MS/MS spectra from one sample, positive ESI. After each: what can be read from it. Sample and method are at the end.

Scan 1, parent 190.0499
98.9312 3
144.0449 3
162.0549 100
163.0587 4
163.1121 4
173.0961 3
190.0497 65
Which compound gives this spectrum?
[M+H]+ of C10H7NO3; a weak lead is Kynurenic acid, O=C(O)c1cc(=O)c2ccccc2[nH]1 or something close to it. Class: Quinolines and derivatives. Observed at 187 s.
Peak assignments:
m/z 162.0549 C9H8NO2+ (loss of CO)
m/z 190.0497 precursor
Ranked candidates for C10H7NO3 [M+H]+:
Kynurenic acid, O=C(O)c1cc(=O)c2ccccc2[nH]1 (0.39)
8-hydroxy-2-quinolinecarboxylic acid, O=C(O)c1ccc2cccc(O)c2n1 (0.05)
none of these (0.56)

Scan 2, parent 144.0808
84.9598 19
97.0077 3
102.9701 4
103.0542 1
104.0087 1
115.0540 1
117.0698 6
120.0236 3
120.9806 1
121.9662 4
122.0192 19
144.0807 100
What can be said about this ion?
Composition C10H10N+; not identified further. This ion alone may not settle the call. Observed at 188 s.

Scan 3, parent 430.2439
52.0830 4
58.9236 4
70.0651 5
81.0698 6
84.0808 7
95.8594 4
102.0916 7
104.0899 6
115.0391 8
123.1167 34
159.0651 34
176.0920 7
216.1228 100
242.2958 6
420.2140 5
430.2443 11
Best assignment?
[M+H]+ of C21H35NO8, probably COC(=O)CCC(=O)OCCN1C(C)(C)CC(OC(=O)CCC(=O)OC)CC1(C)C. Class: Carboxylic acids and derivatives. Observed at 188 s.
Peak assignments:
m/z 70.0651 C4H8N+
m/z 81.0698 C6H9+
m/z 84.0808 C5H10N+ tetrahydropyridinium (piperidine type)
m/z 102.0916 C5H12NO+
m/z 115.0391 C5H7O3+
m/z 123.1167 C9H15+
m/z 159.0651 C7H11O4+
m/z 176.0920 C7H14NO4+
m/z 216.1228 C10H18NO4+
m/z 430.2443 precursor
Ranked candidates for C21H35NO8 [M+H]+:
COC(=O)CCC(=O)OCCN1C(C)(C)CC(OC(=O)CCC(=O)OC)CC1(C)C (0.76)
none of these (0.24)

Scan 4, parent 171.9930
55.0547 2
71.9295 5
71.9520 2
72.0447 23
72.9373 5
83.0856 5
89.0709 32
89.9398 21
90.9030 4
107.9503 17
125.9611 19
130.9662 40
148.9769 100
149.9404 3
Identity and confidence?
Likely inorganic or metal-containing ion. Observed at 190 s.

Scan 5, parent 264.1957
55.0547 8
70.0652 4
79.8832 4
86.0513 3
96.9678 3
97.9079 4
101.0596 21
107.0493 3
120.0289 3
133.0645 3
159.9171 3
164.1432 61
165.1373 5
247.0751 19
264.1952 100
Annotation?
Best ion formula, uncertain: C16H26NO2+. Observed at 191 s.
Peak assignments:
m/z 55.0547 C4H7+
m/z 70.0652 C4H8N+
m/z 101.0596 C5H9O2+
m/z 107.0493 C7H7O+
m/z 133.0645 C9H9O+
m/z 164.1432 C11H18N+
m/z 264.1952 precursor

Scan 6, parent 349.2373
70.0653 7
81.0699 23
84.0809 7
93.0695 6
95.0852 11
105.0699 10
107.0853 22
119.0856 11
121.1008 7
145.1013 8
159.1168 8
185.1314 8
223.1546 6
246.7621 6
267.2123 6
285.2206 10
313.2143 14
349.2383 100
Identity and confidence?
Precursor loses CH2O2 + H2O to 285.2206. Fragments with one fitting formula: 159.1168 C12H15+, 145.1013 C11H13+, 121.1008 C9H13+, 119.0856 C9H11+, 107.0853 C8H11+, 105.0699 C8H9+, 95.0852 C7H11+, 93.0695 C7H9+, 84.0809 C5H10N+, 81.0699 C6H9+, 70.0653 C4H8N+. Commonly read as 84.0809 (lysine or pipecolate immonium), 70.0653 (proline immonium), though other structures fit. Observed at 196 s.

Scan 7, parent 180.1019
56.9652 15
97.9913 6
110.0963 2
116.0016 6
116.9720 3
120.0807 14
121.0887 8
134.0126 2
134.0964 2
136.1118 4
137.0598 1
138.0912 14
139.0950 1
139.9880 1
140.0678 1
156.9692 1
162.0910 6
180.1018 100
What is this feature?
Composition C10H14NO2+; not identified further. Observed at 196 s.
Peak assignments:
m/z 110.0963 C7H12N+ (loss of C3H2O2)
m/z 120.0807 C8H10N+ (loss of C2H4O2)
m/z 121.0887 C8H11N+•
m/z 134.0964 C9H12N+ (loss of CH2O2)
m/z 136.1118 C9H14N+ (loss of CO2)
m/z 137.0598 C8H9O2+ (loss of C2H5N)
m/z 138.0912 C8H12NO+ (loss of C2H2O)
m/z 162.0910 C10H12NO+ (loss of H2O)
m/z 180.1018 precursor

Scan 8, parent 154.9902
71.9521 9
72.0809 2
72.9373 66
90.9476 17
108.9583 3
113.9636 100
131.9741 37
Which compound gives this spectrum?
Likely inorganic or metal-containing ion. Observed at 198 s.

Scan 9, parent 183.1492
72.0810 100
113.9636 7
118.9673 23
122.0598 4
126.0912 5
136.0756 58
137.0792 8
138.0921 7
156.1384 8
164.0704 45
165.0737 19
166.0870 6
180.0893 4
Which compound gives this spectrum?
Composition C10H19N2O+; not identified further. Much of the strong signal is not assigned to this ion. Observed at 201 s.

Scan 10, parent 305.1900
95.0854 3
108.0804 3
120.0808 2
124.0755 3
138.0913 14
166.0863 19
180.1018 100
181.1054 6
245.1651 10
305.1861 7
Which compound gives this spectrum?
Unknown. Observed at 201 s.

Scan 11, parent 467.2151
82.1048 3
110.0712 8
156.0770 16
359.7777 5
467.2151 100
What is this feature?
Composition C24H32N2NaO6+; not identified further. This ion alone may not settle the call. Observed at 203 s.

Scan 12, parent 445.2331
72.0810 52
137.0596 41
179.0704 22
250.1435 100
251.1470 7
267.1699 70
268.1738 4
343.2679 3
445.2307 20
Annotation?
[M+H]+ of C24H32N2O6; best candidate, uncertain: JBIR-94, COc1cc(CCC(=O)NCCCCNC(=O)CCc2ccc(O)c(OC)c2)ccc1O. Class: Phenols. Observed at 203 s.
Peak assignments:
m/z 72.0810 C4H10N+
m/z 137.0596 C8H9O2+
m/z 179.0704 C10H11O3+
m/z 250.1435 C14H20NO3+
m/z 267.1699 C14H23N2O3+
m/z 445.2307 precursor
Ranked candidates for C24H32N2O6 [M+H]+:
JBIR-94, COc1cc(CCC(=O)NCCCCNC(=O)CCc2ccc(O)c(OC)c2)ccc1O (0.70)
none of these (0.30)

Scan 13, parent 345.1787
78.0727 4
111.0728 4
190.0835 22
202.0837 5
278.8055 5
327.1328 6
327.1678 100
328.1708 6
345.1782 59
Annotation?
Best ion formula, uncertain: C17H26N2NaO4+. This ion alone may not settle the call. Observed at 205 s.
Peak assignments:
m/z 190.0835 C9H13NNaO2+
m/z 202.0837 C10H13NNaO2+
m/z 327.1678 C17H24N2NaO3+ (loss of H2O)
m/z 345.1782 precursor

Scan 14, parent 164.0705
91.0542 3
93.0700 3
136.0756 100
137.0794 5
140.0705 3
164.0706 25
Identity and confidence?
Composition C9H10NO2+; not identified further. A better scan would help confirm this. Observed at 205 s.
Peak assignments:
m/z 136.0756 C8H10NO+ (loss of CO)
m/z 164.0706 precursor

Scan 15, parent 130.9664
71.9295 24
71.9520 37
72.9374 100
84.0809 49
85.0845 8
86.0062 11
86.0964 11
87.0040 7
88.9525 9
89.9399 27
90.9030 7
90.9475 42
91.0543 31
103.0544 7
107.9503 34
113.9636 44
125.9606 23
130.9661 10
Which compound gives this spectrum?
Likely inorganic or metal-containing ion. Observed at 210 s.

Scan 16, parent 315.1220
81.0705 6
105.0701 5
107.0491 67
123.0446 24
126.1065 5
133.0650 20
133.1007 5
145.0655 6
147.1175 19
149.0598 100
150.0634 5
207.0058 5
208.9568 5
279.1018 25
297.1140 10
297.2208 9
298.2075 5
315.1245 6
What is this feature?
C18H19O5+; most likely C18H18O5 as [M+H]+. No structure assigned. Class: Furanoid lignans. Observed at 213 s.
Peak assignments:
m/z 81.0705 C6H9+
m/z 105.0701 C8H9+
m/z 107.0491 C7H7O+
m/z 123.0446 C7H7O2+
m/z 133.0650 C9H9O+
m/z 133.1007 C10H13+
m/z 145.0655 C10H9O+
m/z 147.1175 C11H15+
m/z 149.0598 C9H9O2+
m/z 279.1018 C18H15O3+ (loss of 2 H2O)
m/z 315.1245 precursor
Ranked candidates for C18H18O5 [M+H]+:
4-Hydroxyenterolactone, O=C1OCC(Cc2cccc(O)c2)C1Cc1ccc(O)c(O)c1 (0.23)
4'-Hydroxyenterolactone, O=C1OCC(Cc2ccc(O)c(O)c2)C1Cc1cccc(O)c1 (0.20)
5-Hydroxyenterolactone, O=C1OCC(Cc2cccc(O)c2)C1Cc1cc(O)cc(O)c1 (0.06)
2'-Hydroxyenterolactone, O=C1OCC(Cc2cccc(O)c2O)C1Cc1cccc(O)c1 (0.05)
none of these (0.46)

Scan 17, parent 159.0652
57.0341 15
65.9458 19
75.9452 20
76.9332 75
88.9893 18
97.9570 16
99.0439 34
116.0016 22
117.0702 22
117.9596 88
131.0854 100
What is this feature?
Best ion formula, uncertain: C7H11O4+. A better scan would help confirm this. Observed at 214 s.

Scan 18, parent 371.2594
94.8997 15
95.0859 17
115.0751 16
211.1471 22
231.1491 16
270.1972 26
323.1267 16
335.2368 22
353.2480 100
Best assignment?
Best ion formula, uncertain: C24H35O3+. Class: Steroids and steroid derivatives. A better scan would help confirm this. Observed at 214 s.
Peak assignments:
m/z 95.0859 C7H11+
m/z 115.0751 C6H11O2+
m/z 211.1471 C16H19+
m/z 270.1972 C19H26O+•
m/z 335.2368 C24H31O+ (loss of 2 H2O)
m/z 353.2480 C24H33O2+ (loss of H2O)

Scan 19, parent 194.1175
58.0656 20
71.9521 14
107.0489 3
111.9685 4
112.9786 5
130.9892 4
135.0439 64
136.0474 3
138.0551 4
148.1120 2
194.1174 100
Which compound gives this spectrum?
C11H16NO2+; most likely C11H16NO2 as [M]+. No structure assigned. Observed at 215 s.
Peak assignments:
m/z 58.0656 C3H8N+
m/z 107.0489 C7H7O+ (loss of C4H9NO)
m/z 135.0439 C8H7O2+ (loss of C3H9N)
m/z 138.0551 C7H8NO2+ (loss of C4H8)
m/z 194.1174 precursor
Ranked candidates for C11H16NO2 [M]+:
(4-carboxyphenyl)methyl-trimethylazanium, C[N+](C)(C)Cc1ccc(C(=O)O)cc1 (0.48)
(3-carboxyphenyl)methyl-trimethylazanium, C[N+](C)(C)Cc1cccc(C(=O)O)c1 (0.03)
none of these (0.49)

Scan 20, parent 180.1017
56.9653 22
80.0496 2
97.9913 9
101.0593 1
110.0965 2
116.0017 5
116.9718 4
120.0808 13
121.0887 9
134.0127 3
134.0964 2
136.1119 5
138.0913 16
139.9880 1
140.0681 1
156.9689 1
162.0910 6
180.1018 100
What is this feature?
Composition C10H14NO2+; not identified further. Observed at 219 s.
Peak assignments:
m/z 80.0496 C5H6N+
m/z 110.0965 C7H12N+ (loss of C3H2O2)
m/z 120.0808 C8H10N+ (loss of C2H4O2)
m/z 121.0887 C8H11N+•
m/z 134.0964 C9H12N+ (loss of CH2O2)
m/z 136.1119 C9H14N+ (loss of CO2)
m/z 138.0913 C8H12NO+ (loss of C2H2O)
m/z 162.0910 C10H12NO+ (loss of H2O)
m/z 180.1018 precursor

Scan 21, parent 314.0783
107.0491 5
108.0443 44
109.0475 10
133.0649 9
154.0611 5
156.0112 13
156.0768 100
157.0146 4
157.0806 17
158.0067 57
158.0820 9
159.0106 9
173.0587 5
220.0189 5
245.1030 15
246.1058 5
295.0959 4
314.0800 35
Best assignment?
Fragments with one fitting formula: 156.0768 C6H10N3O2+, 108.0443 C6H6NO+. Observed at 219 s.

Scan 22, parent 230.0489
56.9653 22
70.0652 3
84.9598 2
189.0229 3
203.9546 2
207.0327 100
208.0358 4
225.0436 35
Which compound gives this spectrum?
Likely siloxane background ion. Observed at 219 s.

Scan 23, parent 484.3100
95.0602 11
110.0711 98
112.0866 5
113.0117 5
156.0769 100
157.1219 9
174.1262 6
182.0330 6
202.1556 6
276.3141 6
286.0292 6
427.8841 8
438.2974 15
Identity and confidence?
Fragments with one fitting formula: 157.1219 C9H17O2+, 156.0769 C6H10N3O2+, 112.0866 C5H10N3+, 110.0711 C5H8N3+, 95.0602 C5H7N2+. Commonly read as 110.0711 (histidine immonium), though other structures fit. Candidate ion formulas, none certain: C21H43N5NaO6+ 0.08. Observed at 220 s.

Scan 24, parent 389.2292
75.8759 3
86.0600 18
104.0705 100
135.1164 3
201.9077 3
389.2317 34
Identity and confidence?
Best ion formula, uncertain: C21H34NaO5+. A better scan would help confirm this. Much of the strong signal is not assigned to this ion. Observed at 221 s.

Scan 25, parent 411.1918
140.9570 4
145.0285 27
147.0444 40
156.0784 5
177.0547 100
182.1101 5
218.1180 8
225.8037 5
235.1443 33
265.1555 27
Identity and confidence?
[M+H]+ of C23H26N2O5, probably COc1cc(C=CC(=O)NCCCCNC(=O)C=Cc2ccc(O)cc2)ccc1O. Class: Cinnamic acids and derivatives. Observed at 224 s.
Peak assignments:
m/z 145.0285 C9H5O2+
m/z 147.0444 C9H7O2+ coumaroyl acylium
m/z 177.0547 C10H9O3+ feruloyl acylium
m/z 218.1180 C13H16NO2+
m/z 235.1443 C13H19N2O2+
m/z 265.1555 C14H21N2O3+
Ranked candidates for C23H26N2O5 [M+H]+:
COc1cc(C=CC(=O)NCCCCNC(=O)C=Cc2ccc(O)cc2)ccc1O (0.72)
Coumaroyl feruloylputrescine, COc1cc(C=CC(=O)N(CCCCN)C(=O)C=Cc2ccc(O)cc2)ccc1O (0.04)
none of these (0.24)

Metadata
Organism: Rattus
MS platform: Q Exactive
Preparation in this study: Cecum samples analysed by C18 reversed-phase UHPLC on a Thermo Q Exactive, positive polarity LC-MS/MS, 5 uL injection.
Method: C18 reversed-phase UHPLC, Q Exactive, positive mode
Material: cecum
Dataset: SEED - Rat Cecum
